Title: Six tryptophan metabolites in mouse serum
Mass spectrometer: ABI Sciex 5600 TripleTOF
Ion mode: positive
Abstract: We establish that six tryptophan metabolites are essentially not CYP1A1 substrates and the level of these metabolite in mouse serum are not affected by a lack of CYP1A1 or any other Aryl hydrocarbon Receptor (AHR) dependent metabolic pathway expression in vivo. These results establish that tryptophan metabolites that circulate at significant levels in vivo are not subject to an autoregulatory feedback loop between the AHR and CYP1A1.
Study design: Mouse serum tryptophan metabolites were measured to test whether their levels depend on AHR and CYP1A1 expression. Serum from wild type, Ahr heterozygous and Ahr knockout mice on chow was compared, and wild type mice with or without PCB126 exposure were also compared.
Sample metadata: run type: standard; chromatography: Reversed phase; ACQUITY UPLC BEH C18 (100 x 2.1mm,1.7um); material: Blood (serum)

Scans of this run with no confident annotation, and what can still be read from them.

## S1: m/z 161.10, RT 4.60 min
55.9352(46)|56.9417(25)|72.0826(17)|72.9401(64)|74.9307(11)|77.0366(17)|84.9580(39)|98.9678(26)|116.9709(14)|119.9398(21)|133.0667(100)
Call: Reads as inorganic or metal-containing ion. A better scan would help confirm this. (p = 0.78)

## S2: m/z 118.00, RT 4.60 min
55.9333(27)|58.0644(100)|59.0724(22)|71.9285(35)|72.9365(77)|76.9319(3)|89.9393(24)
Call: Reads as inorganic or metal-containing ion. (p = 0.80)

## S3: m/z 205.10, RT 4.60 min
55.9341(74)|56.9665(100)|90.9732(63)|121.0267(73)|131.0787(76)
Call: Reads as inorganic or metal-containing ion. A better scan would help confirm this. (p = 0.78)

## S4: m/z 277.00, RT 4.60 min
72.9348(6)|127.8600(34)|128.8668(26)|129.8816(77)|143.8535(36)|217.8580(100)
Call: Reads as inorganic or metal-containing ion. (p = 0.80)

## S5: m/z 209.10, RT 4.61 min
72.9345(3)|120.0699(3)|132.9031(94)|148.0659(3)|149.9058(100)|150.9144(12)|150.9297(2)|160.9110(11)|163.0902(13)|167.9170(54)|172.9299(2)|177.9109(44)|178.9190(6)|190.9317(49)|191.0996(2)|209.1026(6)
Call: Reads as inorganic or metal-containing ion. (p = 0.80)

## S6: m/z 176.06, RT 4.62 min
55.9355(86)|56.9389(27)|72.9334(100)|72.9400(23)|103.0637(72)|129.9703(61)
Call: Reads as inorganic or metal-containing ion. A better scan would help confirm this. (p = 0.78)

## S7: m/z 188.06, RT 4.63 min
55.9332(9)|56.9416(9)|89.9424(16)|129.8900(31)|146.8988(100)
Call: Reads as inorganic or metal-containing ion. A better scan would help confirm this. (p = 0.78)

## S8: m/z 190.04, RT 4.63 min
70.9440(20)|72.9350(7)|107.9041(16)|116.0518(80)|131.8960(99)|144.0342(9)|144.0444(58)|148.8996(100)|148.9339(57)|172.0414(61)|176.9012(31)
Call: Reads as inorganic or metal-containing ion. A better scan would help confirm this. (p = 0.78)
